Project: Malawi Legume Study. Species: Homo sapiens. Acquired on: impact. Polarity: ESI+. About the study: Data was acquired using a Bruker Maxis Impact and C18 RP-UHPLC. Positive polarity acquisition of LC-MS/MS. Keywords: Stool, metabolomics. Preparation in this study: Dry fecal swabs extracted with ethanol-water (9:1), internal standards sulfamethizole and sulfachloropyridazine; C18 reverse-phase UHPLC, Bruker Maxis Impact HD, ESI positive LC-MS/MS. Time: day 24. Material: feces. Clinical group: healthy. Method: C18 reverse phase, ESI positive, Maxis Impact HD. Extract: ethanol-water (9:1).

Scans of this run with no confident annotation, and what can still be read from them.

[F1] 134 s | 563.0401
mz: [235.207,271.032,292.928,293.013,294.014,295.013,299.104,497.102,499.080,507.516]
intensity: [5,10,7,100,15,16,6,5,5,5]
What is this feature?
Ion formula probably C24H30Br2NaO4+. Estimated probability 0.55.
Annotated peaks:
235.207: C16H27O+
293.013: C12H15BrNaO2+
295.013: C17H12Br+

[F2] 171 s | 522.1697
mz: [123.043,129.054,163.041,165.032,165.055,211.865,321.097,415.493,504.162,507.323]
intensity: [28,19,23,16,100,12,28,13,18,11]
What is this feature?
Neutral losses: H2O to 504.162. Candidate ion formulas, none certain: C27H28N3O6S+ (71% of fragment height). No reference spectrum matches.

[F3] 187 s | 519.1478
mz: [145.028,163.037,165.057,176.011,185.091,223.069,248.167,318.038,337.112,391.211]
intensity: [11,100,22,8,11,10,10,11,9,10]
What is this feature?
Ion formula probably C25H27O12+. This scan alone may not settle the call.

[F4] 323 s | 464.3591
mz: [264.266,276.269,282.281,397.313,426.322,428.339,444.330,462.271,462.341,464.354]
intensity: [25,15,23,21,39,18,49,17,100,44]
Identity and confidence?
Ion formula probably C24H50NO7+. This ion alone may not settle the call.

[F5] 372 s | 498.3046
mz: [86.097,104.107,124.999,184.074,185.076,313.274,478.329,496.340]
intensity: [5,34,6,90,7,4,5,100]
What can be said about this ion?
Small ions: 104.107 C5H14NO+, 86.097 C5H12N+. Formula: undetermined. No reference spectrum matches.
